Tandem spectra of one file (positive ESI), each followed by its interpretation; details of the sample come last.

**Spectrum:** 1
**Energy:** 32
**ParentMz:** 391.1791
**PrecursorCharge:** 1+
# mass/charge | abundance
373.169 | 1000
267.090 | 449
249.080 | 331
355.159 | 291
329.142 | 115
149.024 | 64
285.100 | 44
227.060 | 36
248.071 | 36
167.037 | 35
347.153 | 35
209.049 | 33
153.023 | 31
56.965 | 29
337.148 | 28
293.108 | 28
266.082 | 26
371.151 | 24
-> Losses from the precursor: H2O to 373.169. No formula scored well. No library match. The spectrum may be mixed. It comes off at 10.8 min.

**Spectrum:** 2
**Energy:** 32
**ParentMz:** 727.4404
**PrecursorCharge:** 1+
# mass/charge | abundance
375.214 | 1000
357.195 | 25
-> Tentative composition C40H64NaO10+. This scan alone may not settle the call. (p = 0.88). It comes off at 10.6 min.
Fragment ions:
  375.214 = C20H32NaO5+

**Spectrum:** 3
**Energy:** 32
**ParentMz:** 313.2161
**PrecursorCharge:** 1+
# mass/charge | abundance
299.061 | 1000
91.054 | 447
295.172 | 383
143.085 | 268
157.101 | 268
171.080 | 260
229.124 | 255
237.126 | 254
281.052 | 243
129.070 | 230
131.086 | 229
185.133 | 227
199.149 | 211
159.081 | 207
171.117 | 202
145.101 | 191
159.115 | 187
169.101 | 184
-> Fragments with one fitting formula: 171.117 C13H15+, 157.101 C12H13+, 145.101 C11H13+, 143.085 C11H11+, 129.070 C10H9+, 91.054 C7H7+. Often a marker: 91.054 (benzyl or tropylium); isomers are possible. No formula scored well. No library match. The spectrum may be mixed. It comes off at 10.6 min.

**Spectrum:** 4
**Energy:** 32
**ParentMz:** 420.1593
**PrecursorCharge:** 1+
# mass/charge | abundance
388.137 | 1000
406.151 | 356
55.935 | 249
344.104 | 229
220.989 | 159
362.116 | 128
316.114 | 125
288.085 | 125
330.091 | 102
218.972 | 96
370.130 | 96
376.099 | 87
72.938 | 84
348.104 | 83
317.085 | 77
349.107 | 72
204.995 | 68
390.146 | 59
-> Reads as iron adduct ion (FeC18H35NO4Cl+). This scan alone may not settle the call. (p = 0.78). It comes off at 10.6 min.

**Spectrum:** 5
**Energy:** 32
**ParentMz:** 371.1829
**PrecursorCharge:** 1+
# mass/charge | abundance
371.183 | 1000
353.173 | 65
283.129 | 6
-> Likely formula C20H28O5 ([M+Na]+, ion C20H28NaO5+). (p = 0.85). It comes off at 10.6 min.
Fragment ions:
  353.173 = C20H26NaO4+ (H2O lost)
  371.183 = precursor
Chance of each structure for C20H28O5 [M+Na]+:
  16% Isocohumulone, CC(C)=CCC(=O)C1(O)C(O)=C(C(=O)C(C)C)C(=O)C1CC=C(C)C
  3% Elisapterosin A, CC1CC2C3C(C)(C)OC4(O)C(=O)C5(O)C(C)CCC1C25C(=O)C34C
  81% something else

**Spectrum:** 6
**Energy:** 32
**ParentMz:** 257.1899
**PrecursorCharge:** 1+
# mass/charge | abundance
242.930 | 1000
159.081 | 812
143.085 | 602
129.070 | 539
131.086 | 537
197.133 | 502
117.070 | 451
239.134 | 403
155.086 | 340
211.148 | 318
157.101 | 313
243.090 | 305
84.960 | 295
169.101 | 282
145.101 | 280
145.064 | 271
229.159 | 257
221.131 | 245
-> Tentative composition C18H25O+. (p = 0.77) The spectrum may be mixed. It comes off at 10.7 min.
Fragment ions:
  117.070 = C9H9+ (C9H16O lost)
  129.070 = C10H9+ (C8H16O lost)
  131.086 = C10H11+ (C8H14O lost)
  143.085 = C11H11+ (C7H14O lost)
  145.064 = C10H9O+ (C8H16 lost)
  145.101 = C11H13+ (C7H12O lost)
  155.086 = C12H11+ (C6H14O lost)
  157.101 = C12H13+ (C6H12O lost)
  159.081 = C11H11O+ (C7H14 lost)
  169.101 = C13H13+ (C5H12O lost)
  197.133 = C15H17+ (C3H8O lost)
  211.148 = C16H19+ (C2H6O lost)
  229.159 = C16H21O+ (C2H4 lost)

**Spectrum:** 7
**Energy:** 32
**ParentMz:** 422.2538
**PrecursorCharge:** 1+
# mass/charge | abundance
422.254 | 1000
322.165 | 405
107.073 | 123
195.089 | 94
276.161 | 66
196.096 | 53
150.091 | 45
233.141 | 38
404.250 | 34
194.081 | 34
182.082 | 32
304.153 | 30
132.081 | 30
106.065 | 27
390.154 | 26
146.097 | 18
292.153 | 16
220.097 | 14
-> Tentative composition C23H36NO6+. (p = 0.51). It comes off at 10.7 min.
Fragment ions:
  106.065 = C7H8N+
  107.073 = C7H9N+•
  132.081 = C9H10N+
  146.097 = C10H12N+
  150.091 = C9H12NO+
  182.082 = C9H12NO3+
  194.081 = C10H12NO3+
  195.089 = C10H13NO3+•
  196.096 = C10H14NO3+
  322.165 = C17H24NO5+ (C6H12O lost)
  422.254 = precursor

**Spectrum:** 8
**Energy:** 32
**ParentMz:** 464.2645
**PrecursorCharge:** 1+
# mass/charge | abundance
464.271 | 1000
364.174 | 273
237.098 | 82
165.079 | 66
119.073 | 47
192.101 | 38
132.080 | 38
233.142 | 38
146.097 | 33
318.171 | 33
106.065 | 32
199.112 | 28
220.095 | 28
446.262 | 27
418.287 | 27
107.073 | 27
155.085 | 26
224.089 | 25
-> Fragments with one fitting formula: 155.085 C12H11+, 146.097 C10H12N+, 132.080 C9H10N+, 106.065 C7H8N+. No formula scored well. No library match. It comes off at 10.7 min.

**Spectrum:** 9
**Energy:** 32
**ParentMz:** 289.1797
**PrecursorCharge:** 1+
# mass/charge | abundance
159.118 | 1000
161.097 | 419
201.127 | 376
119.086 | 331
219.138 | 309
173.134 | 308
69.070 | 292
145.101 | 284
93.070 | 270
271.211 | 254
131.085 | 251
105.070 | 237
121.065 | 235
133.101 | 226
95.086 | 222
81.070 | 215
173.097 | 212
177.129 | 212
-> Ion formula C18H25O3+; adduct and structure open. (p = 0.99) The spectrum may be mixed. It comes off at 10.7 min.
Fragment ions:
  69.070 = C5H9+
  81.070 = C6H9+
  93.070 = C7H9+ (C11H16O3 lost)
  95.086 = C7H11+ (C11H14O3 lost)
  105.070 = C8H9+ (C10H16O3 lost)
  119.086 = C9H11+ (C9H14O3 lost)
  121.065 = C8H9O+ (C10H16O2 lost)
  131.085 = C10H11+ (C8H14O3 lost)
  133.101 = C10H13+ (C8H12O3 lost)
  145.101 = C11H13+ (C7H12O3 lost)
  201.127 = C14H17O+ (C4H8O2 lost)
  219.138 = C14H19O2+ (C4H6O lost)

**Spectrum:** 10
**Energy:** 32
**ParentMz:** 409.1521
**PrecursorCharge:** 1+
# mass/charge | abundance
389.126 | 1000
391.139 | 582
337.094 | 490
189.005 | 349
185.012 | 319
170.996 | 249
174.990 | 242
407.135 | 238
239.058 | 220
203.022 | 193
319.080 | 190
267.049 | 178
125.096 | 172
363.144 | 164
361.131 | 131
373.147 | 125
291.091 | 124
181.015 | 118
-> Likely metal adduct ion. (p = 0.52). It comes off at 10.8 min.

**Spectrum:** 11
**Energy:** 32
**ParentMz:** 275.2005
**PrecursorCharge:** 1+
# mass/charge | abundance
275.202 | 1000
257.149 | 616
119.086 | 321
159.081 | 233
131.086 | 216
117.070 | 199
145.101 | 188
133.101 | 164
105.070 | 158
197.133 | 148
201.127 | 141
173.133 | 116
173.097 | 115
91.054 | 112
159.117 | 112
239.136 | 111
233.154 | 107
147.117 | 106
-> Ion formula C18H27O2+; adduct and structure open. May be an in-source fragment. (p = 1.00) The spectrum may be mixed. It comes off at 10.7 min.
Fragment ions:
  91.054 = C7H7+ (C11H20O2 lost)
  105.070 = C8H9+ (C10H18O2 lost)
  117.070 = C9H9+ (C9H18O2 lost)
  119.086 = C9H11+ (C9H16O2 lost)
  131.086 = C10H11+ (C8H16O2 lost)
  133.101 = C10H13+ (C8H14O2 lost)
  145.101 = C11H13+ (C7H14O2 lost)
  147.117 = C11H15+ (C7H12O2 lost)
  159.081 = C11H11O+ (C7H16O lost)
  159.117 = C12H15+ (C6H12O2 lost)
  173.097 = C12H13O+ (C6H14O lost)
  173.133 = C13H17+ (C5H10O2 lost)
  197.133 = C15H17+ (C3H10O2 lost)
  201.127 = C14H17O+ (C4H10O lost)
  233.154 = C15H21O2+ (C3H6 lost)
  275.202 = precursor

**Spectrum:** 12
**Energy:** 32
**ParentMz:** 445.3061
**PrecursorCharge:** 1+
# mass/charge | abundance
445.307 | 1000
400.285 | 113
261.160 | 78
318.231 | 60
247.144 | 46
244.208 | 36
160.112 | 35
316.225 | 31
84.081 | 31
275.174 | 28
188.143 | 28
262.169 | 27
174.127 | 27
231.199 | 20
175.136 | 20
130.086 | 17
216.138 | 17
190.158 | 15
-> Losses from the precursor: CH3NO to 400.285. Fragments with one fitting formula: 160.112 C11H14N+, 130.086 C6H12NO2+, 84.081 C5H10N+. Often a marker: 84.081 (lysine or pipecolate immonium); isomers are possible. No formula scored well. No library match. It comes off at 10.7 min.

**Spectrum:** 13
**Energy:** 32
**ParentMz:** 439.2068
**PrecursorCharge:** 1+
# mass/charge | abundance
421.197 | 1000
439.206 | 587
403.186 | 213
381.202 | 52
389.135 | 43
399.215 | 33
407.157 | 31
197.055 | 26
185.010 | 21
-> Losses from the precursor: H2O to 421.197, 2 H2O to 403.186. No formula scored well. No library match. It comes off at 10.6 min.

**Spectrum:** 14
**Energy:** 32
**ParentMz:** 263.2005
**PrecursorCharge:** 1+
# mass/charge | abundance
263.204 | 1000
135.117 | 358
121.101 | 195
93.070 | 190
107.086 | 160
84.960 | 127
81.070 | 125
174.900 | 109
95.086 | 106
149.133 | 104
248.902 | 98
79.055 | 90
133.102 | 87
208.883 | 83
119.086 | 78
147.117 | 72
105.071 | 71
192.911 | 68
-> Candidate ion formulas, none certain: C17H27O2+ (score 0.88, explains 61%). Assuming C17H27O2+: main product ions: 149.133 C11H17+, 147.117 C11H15+, 135.117 C10H15+, 133.102 C10H13+, 121.101 C9H13+, 119.086 C9H11+, 107.086 C8H11+, 105.071 C8H9+, 95.086 C7H11+, 93.070 C7H9+, 81.070 C6H9+, 79.055 C6H7+. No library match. It comes off at 10.8 min.

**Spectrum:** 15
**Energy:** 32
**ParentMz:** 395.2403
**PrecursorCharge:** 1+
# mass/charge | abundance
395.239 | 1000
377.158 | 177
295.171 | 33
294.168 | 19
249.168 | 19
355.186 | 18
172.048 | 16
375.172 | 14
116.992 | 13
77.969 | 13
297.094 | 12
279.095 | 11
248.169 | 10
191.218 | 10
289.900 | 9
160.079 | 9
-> Tentative composition C20H36NaO6+. This scan alone may not settle the call. It comes off at 10.7 min.

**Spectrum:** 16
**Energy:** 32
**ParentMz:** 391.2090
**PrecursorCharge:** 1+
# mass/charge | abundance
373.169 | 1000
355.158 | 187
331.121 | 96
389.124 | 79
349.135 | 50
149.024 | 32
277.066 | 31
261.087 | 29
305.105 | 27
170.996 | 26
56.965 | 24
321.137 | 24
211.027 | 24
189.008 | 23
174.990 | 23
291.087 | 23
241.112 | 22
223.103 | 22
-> Tentative composition C20H32NaO6+. This scan alone may not settle the call. The spectrum may be mixed. It comes off at 10.6 min.

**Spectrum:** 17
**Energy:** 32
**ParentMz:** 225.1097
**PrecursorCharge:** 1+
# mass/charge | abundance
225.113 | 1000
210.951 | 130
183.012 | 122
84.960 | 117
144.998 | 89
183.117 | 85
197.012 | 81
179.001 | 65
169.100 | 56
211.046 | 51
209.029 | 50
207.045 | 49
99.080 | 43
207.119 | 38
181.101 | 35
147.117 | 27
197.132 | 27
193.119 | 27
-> No formula scored well. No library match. It comes off at 10.7 min.

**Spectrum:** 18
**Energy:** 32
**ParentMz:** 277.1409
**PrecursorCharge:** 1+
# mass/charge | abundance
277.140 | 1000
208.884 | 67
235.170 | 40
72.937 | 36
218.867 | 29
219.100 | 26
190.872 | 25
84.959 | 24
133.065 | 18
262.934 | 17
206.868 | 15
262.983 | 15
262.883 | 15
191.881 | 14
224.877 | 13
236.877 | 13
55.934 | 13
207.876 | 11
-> Likely inorganic or metal-containing ion. (p = 0.80). It comes off at 10.8 min.

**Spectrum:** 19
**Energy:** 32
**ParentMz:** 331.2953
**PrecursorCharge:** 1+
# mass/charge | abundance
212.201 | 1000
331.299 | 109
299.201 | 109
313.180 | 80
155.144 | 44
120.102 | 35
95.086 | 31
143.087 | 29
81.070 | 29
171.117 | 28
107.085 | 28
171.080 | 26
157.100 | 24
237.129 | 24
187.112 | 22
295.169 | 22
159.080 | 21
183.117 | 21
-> Likely formula C18H39N2O3 ([M]+, ion C18H39N2O3+). Class: Fatty Acyls. This scan alone may not settle the call. (p = 0.82) The spectrum may be mixed. It comes off at 10.8 min.
Fragment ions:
  155.144 = C10H19O+ (C8H20N2O2 lost)
  212.201 = C13H26NO+ (C5H13NO2 lost)
  331.299 = precursor
Chance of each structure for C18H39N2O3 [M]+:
  46% CCCCCCCCCC(=O)NCCC[N+](C)(C)CC(O)CO
  54% something else

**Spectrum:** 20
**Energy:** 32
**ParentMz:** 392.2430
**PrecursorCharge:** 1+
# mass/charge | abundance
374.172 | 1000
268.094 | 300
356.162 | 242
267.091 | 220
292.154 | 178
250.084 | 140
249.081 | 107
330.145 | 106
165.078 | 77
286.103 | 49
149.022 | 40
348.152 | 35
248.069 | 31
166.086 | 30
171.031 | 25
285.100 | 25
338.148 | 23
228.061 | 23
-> Ion formula C22H34NO5+; adduct and structure open. This ion alone may not settle the call. The spectrum may be mixed. It comes off at 10.8 min.

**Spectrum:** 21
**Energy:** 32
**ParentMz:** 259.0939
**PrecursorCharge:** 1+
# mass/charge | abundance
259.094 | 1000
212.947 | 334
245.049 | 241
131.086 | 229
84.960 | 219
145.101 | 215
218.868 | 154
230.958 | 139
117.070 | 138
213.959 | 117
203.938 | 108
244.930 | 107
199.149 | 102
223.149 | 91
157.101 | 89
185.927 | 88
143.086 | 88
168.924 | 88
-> Fragments with one fitting formula: 157.101 C12H13+, 145.101 C11H13+, 117.070 C9H9+. No formula scored well. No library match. It comes off at 10.7 min.

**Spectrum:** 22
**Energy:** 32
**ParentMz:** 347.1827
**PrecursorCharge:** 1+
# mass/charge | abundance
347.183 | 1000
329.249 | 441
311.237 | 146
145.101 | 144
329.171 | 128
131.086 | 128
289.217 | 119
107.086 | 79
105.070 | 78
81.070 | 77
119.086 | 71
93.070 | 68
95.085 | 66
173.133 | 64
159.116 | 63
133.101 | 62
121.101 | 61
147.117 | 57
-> Likely formula C18H28O5 ([M+Na]+, ion C18H28NaO5+). (p = 0.91). It comes off at 10.8 min.
Fragment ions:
  81.070 = C6H9+
  93.070 = C7H9+
  95.085 = C7H11+
  105.070 = C8H9+
  107.086 = C8H11+
  119.086 = C9H11+
  121.101 = C9H13+
  131.086 = C10H11+
  133.101 = C10H13+
  145.101 = C11H13+
  147.117 = C11H15+
  159.116 = C12H15+ (C6H13NaO5 lost)
  173.133 = C13H17+ (C5H11NaO5 lost)
  347.183 = precursor

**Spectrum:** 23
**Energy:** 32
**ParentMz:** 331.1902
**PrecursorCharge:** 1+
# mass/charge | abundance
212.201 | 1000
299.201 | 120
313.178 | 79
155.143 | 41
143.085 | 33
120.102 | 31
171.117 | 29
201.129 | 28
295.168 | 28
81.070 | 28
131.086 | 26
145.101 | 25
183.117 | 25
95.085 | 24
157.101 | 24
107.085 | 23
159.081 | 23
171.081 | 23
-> Tentative composition C20H27O4+. Some main peaks are unassigned, so the spectrum may be mixed. The spectrum may be mixed. It comes off at 10.8 min.

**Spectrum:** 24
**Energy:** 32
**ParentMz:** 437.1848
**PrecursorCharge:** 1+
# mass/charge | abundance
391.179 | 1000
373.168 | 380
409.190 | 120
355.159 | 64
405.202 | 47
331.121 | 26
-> Losses from the precursor: CO to 409.190, CH2O2 to 391.179, CH2O2 + H2O to 373.168. Candidate ion formulas, none certain: C20H29N4O5S+ (score 0.26, explains 79%). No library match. It comes off at 10.6 min.

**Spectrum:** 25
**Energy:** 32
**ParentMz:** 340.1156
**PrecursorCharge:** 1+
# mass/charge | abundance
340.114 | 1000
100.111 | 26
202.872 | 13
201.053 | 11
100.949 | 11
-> Tentative composition C17H19NNaO5+. This scan alone may not settle the call. It comes off at 10.7 min.

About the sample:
Instrument: Thermo Q Exactive HF-X Orbitrap
Study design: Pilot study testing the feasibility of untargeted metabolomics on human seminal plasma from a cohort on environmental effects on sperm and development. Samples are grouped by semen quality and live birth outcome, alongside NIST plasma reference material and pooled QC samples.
This injection: run type: pooled QC; material: Seminal plasma; chromatography: Reversed phase; Acquity UPLC HSS T3 C18 (100 x 2.1mm, 1.8um)
Project: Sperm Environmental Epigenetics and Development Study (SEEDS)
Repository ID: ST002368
